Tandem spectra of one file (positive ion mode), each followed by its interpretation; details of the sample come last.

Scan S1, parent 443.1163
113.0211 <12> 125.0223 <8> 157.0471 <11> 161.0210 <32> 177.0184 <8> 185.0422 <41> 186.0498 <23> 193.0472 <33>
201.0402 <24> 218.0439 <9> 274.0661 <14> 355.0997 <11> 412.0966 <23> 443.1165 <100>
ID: Ion C17H24NaO12+, likely [M+Na]+ of C17H24O12; structure open. (p = 0.81). Retention time: 1.8 min.
Peak assignments: 113.0211 = C3H6NaO3+; 157.0471 = C5H10NaO4+; 161.0210 = C7H6NaO3+; 177.0184 = C9H5O4+; 185.0422 = C6H10NaO5+; 193.0472 = C8H10NaO4+; 201.0402 = C8H9O6+; 355.0997 = C14H20NaO9+ (C3H4O3 lost); 412.0966 = C16H21NaO11+•; 443.1165 = C17H24NaO12+ precursor

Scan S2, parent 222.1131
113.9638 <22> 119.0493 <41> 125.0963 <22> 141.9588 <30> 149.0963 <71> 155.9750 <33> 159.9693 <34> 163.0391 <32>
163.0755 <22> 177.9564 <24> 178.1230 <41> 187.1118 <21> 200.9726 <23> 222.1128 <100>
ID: Ion C12H16NO3+, likely [M+H]+ of C12H15NO3; structure open. Retention time: 1.9 min.

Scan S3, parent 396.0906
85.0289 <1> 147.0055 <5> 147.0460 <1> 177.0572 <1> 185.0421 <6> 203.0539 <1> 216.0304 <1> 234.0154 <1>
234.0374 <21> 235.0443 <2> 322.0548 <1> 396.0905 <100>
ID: Tentatively DIMBOA + O-Hex, COc1ccc2c(c1)OC(OC1OC(CO)C(O)C(O)C1O)C(=O)N2O or a related isomer (C15H19NO10, [M+Na]+). (p = 0.52). Retention time: 1.8 min.
Candidates for C15H19NO10 [M+Na]+, with the chance of each: DIMBOA + O-Hex, COc1ccc2c(c1)OC(OC1OC(CO)C(O)C(O)C1O)C(=O)N2O (0.52); O=C1C(OC2OC(CO)C(O)C(O)C2O)Oc2cc(CO)ccc2N1O (0.05); COC(=O)CC(C=CC(=O)O)=C(C#N)OC1OC(CO)C(O)C(O)C1O (0.03); something else (0.40)
Peak assignments: 147.0055 = C6H4NaO3+; 185.0421 = C6H10NaO5+; 234.0374 = C9H9NNaO5+ (C6H10O5 lost); 235.0443 = C8H11O8+ (C7H8NNaO2 lost); 396.0905 = C15H19NNaO10+ precursor

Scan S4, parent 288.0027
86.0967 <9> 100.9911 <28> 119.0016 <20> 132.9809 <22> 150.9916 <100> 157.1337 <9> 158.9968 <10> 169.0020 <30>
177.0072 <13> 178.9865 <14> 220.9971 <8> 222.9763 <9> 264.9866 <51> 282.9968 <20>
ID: Reads as calcium adduct ion (CaC9H9N2O5Na+). (p = 0.73). Retention time: 1.6 min.

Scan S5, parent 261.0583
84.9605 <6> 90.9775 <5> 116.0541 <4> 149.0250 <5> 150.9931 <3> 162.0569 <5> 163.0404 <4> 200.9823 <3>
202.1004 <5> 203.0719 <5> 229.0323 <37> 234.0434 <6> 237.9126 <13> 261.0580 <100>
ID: Tentative composition C8H14NaO8+. This scan alone may not settle the call. Retention time: 1.6 min.

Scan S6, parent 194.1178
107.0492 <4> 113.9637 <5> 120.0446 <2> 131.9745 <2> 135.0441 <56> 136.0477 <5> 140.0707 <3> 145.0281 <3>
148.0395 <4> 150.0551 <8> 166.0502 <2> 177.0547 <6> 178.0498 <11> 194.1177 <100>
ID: Ion C11H16NO2+, likely [M+H]+ of C11H15NO2; structure open. (p = 0.72). Retention time: 1.6 min.
Peak assignments: 107.0492 = C7H7O+ (C4H9NO lost); 135.0441 = C8H7O2+ (C3H9N lost); 140.0707 = C7H10NO2+ (C4H6 lost); 150.0551 = C8H8NO2+ (C3H8 lost); 194.1177 = C11H16NO2+ precursor

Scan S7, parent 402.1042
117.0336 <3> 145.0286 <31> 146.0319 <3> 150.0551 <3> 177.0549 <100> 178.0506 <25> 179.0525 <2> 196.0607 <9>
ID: Ranked ion formulas (unconfirmed): C16H20NO11+ (score 0.69, explains 86%). Assuming C16H20NO11+: peaks explained: 196.0607 C9H10NO4+, 178.0506 C9H8NO3+, 177.0549 C10H9O3+, 145.0286 C9H5O2+. Retention time: 1.9 min.

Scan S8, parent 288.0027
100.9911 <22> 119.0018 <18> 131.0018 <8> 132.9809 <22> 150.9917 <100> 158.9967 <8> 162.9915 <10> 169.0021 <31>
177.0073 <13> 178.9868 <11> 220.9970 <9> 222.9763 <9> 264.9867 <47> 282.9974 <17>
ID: Reads as calcium adduct ion (CaC9H9N2O5Na+). (p = 0.73). Retention time: 1.9 min.

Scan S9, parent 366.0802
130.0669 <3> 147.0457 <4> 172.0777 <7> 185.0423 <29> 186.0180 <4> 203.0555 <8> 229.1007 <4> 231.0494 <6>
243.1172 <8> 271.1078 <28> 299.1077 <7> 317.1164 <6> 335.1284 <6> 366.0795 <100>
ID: Reads as calcium adduct ion (CaC16H22O5S+). (p = 0.51). Retention time: 1.8 min.

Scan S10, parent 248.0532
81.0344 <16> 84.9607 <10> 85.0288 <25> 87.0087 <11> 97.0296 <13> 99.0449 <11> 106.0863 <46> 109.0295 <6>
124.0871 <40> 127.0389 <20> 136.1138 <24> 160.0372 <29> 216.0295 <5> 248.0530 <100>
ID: The ion is C10H11NNaO5+. This ion alone may not settle the call. Retention time: 1.9 min.

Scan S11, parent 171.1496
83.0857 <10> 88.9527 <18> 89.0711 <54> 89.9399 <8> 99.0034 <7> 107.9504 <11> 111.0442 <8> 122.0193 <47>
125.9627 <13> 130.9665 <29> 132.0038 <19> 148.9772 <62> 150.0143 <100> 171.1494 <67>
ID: Tentative composition C9H19N2O+. This spectrum alone may not be enough to confirm it. Some main peaks are unassigned, so the spectrum may be mixed. Retention time: 1.8 min.

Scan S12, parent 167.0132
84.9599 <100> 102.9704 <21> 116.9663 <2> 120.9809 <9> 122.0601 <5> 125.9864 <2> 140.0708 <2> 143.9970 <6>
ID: Reads as inorganic or metal-containing ion. (p = 0.80). Retention time: 1.8 min.

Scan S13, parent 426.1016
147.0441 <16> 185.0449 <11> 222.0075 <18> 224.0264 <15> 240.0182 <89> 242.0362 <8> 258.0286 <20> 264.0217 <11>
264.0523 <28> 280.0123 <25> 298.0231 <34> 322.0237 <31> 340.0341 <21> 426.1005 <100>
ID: Tentative composition C16H21NNaO11+. This scan alone may not settle the call. Retention time: 1.8 min.

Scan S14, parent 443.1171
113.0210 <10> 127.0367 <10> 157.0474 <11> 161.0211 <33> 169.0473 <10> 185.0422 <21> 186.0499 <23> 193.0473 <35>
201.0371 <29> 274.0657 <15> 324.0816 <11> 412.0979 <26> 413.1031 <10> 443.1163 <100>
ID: Ion C17H24NaO12+, likely [M+Na]+ of C17H24O12; structure open. (p = 0.81). Retention time: 1.9 min.
Peak assignments: 113.0210 = C3H6NaO3+; 127.0367 = C4H8NaO3+; 157.0474 = C5H10NaO4+; 161.0211 = C7H6NaO3+; 169.0473 = C6H10NaO4+; 185.0422 = C6H10NaO5+; 193.0473 = C8H10NaO4+; 201.0371 = C6H10NaO6+; 324.0816 = C13H17NaO8+•; 412.0979 = C16H21NaO11+•; 443.1163 = C17H24NaO12+ precursor

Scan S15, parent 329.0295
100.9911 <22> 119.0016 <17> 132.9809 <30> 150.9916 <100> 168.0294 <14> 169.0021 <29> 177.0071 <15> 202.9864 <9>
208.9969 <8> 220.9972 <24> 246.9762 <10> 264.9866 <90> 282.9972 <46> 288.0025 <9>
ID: Reads as calcium adduct ion (CaC10H13N2O8+). (p = 0.66). Retention time: 1.6 min.

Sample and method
Source: Zea mays
Mass spectrometer: Q-Exactive
Preparation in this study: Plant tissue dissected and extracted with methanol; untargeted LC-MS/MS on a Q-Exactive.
Run details: extract: methanol; material: corn plant tissue; treatment: untreated control
Study: Corn-Bacillus Interaction V
Repository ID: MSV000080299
